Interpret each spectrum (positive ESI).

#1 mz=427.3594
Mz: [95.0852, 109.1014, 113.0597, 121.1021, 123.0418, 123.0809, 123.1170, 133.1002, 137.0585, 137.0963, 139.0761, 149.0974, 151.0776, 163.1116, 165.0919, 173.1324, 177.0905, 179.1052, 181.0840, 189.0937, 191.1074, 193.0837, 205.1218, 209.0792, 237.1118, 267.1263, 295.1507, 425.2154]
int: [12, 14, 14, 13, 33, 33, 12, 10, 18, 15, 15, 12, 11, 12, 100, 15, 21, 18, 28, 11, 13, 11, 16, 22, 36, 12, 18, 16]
ann: ["C7H11+", "C8H13+", "C6H9O2+", "C9H13+", null, null, "C9H15+", "C10H13+", "C8H9O2+", "C9H13O+", "C8H11O2+", null, null, "C11H15O+", "C10H13O2+", "C13H17+", "C11H13O2+", "C11H15O2+", null, null, "C12H15O2+", null, "C13H17O2+", null, null, null, null, null]
Annotation: Ion formula probably C29H47O2+. Eluted at 8.1 min.
Ranked candidates for C29H46O2 [M+H]+: 30% CC(C)=CCCC(C)=CCCC(C)CCCC1(C)CCc2c(C)c(O)c(C)c(C)c2O1 | 4% CC(C)=CCCC(C)=CCCC(C)=CCCC(C)CCc1c(C)c(O)c(C)c(C)c1O | 66% not listed

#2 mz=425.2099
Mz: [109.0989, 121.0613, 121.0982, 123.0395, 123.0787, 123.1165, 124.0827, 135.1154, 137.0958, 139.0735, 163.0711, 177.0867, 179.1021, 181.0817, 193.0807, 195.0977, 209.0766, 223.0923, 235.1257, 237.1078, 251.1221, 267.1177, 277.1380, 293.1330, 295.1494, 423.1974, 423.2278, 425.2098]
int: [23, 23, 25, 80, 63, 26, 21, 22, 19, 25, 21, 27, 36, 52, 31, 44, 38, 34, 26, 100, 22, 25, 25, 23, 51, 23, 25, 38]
ann: [null, "C6H10NaO+", null, null, null, "C9H15+", null, null, "C9H13O+", null, "C8H12NaO2+", "C9H14NaO2+", "C9H16NaO2+", "C8H14NaO3+", null, "C9H16NaO3+", "C9H14NaO4+", "C10H16NaO4+", null, "C11H18NaO4+", "C12H20NaO4+", "C12H20NaO5+", "C14H22NaO4+", "C14H22NaO5+", "C14H24NaO5+", null, null, "precursor"]
Annotation: Likely formula C20H34O8 ([M+Na]+, ion C20H34NaO8+). Eluted at 9.5 min.

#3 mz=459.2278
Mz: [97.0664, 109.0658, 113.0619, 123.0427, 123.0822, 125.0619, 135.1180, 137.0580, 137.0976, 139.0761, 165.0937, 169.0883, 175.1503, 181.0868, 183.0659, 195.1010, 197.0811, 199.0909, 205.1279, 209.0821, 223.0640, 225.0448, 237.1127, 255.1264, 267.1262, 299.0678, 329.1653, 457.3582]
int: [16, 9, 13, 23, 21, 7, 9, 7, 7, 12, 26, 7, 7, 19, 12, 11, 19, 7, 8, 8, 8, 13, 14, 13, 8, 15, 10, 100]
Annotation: Small ions: 135.1180 C10H15+, 109.0658 C7H9O+. Eluted at 7.5 min.

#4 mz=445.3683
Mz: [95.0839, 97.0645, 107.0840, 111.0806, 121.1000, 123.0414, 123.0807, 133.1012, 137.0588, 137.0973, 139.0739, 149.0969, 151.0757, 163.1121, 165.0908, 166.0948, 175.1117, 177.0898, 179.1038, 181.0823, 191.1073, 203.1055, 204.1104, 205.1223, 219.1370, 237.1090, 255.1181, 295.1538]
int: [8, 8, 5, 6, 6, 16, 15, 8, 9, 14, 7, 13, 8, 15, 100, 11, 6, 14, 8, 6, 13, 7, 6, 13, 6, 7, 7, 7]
ann: ["C7H11+", "C6H9O+", "C8H11+", "C7H11O+", "C9H13+", null, null, "C10H13+", "C8H9O2+", "C9H13O+", "C8H11O2+", "C10H13O+", "C9H11O2+", "C11H15O+", "C10H13O2+", null, "C12H15O+", "C11H13O2+", null, null, "C12H15O2+", "C13H15O2+", null, "C13H17O2+", "C14H19O2+", null, null, null]
Annotation: Ion formula probably C29H49O3+. Class: Prenol lipids. Eluted at 8.2 min.

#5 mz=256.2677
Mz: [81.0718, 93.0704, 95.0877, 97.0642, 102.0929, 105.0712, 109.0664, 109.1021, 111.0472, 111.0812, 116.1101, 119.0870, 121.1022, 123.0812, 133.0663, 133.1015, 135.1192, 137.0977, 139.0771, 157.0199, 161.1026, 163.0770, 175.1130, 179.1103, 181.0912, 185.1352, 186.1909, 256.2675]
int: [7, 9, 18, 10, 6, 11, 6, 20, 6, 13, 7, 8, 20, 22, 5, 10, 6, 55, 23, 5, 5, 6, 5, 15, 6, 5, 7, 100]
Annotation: Unassigned. Eluted at 7.6 min.

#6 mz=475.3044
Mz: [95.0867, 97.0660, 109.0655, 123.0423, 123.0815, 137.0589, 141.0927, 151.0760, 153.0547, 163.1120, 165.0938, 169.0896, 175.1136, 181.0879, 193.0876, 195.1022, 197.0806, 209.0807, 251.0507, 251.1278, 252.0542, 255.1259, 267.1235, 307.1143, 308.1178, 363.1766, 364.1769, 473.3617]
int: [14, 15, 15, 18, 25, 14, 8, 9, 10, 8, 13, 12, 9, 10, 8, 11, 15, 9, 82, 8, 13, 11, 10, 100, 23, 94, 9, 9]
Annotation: Small ions: 97.0660 C6H9O+, 95.0867 C7H11+. Eluted at 7.8 min.

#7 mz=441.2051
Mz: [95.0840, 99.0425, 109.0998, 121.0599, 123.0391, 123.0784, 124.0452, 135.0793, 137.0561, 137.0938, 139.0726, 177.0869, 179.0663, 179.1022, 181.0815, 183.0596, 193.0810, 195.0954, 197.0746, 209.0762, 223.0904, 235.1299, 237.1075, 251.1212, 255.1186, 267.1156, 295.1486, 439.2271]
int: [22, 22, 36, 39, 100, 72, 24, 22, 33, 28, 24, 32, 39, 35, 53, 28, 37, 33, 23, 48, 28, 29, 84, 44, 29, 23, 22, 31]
ann: [null, null, null, null, null, null, null, null, "C6H10NaO2+", "C7H14NaO+", "C6H12NaO2+", "C9H14NaO2+", "C8H12NaO3+", "C9H16NaO2+", "C8H14NaO3+", null, "C9H14NaO3+", null, null, "C9H14NaO4+", null, null, "C11H18NaO4+", null, "C11H20NaO5+", null, "C14H24NaO5+", null]
Annotation: Likely formula C20H34O9 ([M+Na]+, ion C20H34NaO9+). This scan alone may not settle the call. Eluted at 9.6 min.

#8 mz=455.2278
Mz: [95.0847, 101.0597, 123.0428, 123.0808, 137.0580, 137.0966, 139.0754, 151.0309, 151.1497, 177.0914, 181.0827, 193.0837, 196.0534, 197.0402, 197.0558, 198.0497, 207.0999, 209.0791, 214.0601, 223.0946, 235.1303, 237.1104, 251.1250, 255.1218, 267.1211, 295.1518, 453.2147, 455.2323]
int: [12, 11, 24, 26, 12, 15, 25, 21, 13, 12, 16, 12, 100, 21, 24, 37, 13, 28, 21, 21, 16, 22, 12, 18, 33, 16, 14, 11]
ann: ["C7H11+", "C5H9O2+", null, null, null, "C9H13O+", "C8H11O2+", null, null, "C11H13O2+", "C8H14NaO3+", null, null, "C7H10NaO5+", null, null, null, null, null, null, null, null, null, null, null, null, null, null]
Annotation: Likely formula C21H36O9 ([M+Na]+, ion C21H36NaO9+). This scan alone may not settle the call. Eluted at 8.2 min.

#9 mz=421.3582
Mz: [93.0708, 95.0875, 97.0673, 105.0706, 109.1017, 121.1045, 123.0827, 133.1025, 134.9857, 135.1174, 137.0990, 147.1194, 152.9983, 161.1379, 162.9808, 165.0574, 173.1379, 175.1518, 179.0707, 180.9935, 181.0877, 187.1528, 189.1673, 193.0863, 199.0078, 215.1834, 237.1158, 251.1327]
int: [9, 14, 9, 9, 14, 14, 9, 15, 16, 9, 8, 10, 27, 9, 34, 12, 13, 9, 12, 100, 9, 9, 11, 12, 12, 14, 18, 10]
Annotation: Small ions: 135.1174 C10H15+, 109.1017 C8H13+, 93.0708 C7H9+. Eluted at 7.3 min.

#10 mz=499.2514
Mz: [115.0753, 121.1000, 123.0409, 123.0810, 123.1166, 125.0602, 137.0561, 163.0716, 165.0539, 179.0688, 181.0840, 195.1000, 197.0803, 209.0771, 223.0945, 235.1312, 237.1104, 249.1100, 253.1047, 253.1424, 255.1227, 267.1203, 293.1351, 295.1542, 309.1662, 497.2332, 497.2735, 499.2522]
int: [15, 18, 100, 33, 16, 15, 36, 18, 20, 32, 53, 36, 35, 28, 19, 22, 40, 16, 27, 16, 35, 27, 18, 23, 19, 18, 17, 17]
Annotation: Tentative formulas, best first: C23H40NaO10+ (score 0.13, explains 100%). Eluted at 8.3 min.

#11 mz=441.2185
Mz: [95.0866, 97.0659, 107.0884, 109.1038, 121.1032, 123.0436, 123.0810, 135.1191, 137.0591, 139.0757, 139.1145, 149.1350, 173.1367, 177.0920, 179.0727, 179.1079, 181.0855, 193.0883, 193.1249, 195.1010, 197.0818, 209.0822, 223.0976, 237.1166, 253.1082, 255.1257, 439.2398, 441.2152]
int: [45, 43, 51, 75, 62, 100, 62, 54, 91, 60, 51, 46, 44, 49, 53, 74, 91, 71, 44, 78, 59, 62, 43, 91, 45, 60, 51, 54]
ann: ["C7H11+", "C6H9O+", null, null, null, "C7H7O2+", null, null, "C8H9O2+", "C8H11O2+", null, null, null, "C11H13O2+", null, "C11H15O2+", "C10H13O3+", null, null, "C11H15O3+", null, null, null, null, null, null, null, "precursor"]
Annotation: Ion formula probably C28H29N2O3+. The call may need more than this one scan. Eluted at 7.4 min.

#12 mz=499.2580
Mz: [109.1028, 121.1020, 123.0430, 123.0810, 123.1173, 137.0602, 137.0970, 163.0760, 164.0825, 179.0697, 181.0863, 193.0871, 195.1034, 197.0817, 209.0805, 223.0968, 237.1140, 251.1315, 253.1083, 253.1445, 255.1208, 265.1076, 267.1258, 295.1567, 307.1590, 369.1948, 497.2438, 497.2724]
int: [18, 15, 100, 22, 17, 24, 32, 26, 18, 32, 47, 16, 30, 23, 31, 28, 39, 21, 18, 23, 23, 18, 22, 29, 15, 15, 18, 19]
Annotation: Small ions: 137.0970 C9H13O+, 123.1173 C9H15+, 121.1020 C9H13+. Eluted at 7.7 min.

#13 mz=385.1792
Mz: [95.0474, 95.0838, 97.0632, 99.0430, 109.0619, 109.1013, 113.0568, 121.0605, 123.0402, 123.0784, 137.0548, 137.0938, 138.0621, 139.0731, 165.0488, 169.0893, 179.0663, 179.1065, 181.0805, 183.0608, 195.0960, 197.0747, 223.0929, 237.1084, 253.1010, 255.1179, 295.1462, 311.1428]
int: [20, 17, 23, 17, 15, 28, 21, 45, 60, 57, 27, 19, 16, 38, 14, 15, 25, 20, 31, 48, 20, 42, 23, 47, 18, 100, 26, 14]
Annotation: Small ions: 109.1013 C8H13+. Eluted at 9.5 min.

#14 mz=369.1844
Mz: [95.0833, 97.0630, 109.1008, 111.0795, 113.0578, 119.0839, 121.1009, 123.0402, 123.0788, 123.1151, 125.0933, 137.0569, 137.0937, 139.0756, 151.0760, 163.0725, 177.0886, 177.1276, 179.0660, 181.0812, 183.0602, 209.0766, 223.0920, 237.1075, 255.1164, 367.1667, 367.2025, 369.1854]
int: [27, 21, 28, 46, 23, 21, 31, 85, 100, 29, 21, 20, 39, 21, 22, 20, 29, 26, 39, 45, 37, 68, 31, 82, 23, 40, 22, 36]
ann: [null, null, "C8H13+", "C7H11O+", null, null, "C9H13+", "C5H8NaO2+", null, null, "C6H14NaO+", "C6H10NaO2+", "C7H14NaO+", "C8H11O2+", "C9H11O2+", "C8H12NaO2+", null, "C12H17O+", "C8H12NaO3+", "C8H14NaO3+", null, "C9H14NaO4+", "C10H16NaO4+", "C11H18NaO4+", null, null, null, "precursor"]
Annotation: Ion formula probably C17H30NaO7+. This scan alone may not settle the call. Eluted at 9.6 min.

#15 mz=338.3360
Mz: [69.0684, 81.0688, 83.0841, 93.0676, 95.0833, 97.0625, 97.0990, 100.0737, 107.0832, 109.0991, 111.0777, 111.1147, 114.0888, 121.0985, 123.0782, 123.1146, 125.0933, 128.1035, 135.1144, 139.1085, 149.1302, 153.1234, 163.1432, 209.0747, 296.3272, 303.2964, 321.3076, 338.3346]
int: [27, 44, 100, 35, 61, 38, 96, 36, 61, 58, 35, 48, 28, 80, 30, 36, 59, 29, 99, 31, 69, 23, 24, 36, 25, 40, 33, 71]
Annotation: Precursor loses NH3 to 321.3076, H2O + NH3 to 303.2964. Small ions: 83.0841 C6H11+, 69.0684 C5H9+. Eluted at 9.2 min.

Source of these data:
Source: Homo sapiens
MS platform: maXis
Sample metadata: method: C18 RP-UHPLC, positive ESI, Bruker maXis Impact HD; material: feces (swab extract); extract: 90% ethanol, resuspended in 50% methanol
Dataset: feeding study
Keywords: human, fecal, swab wash test
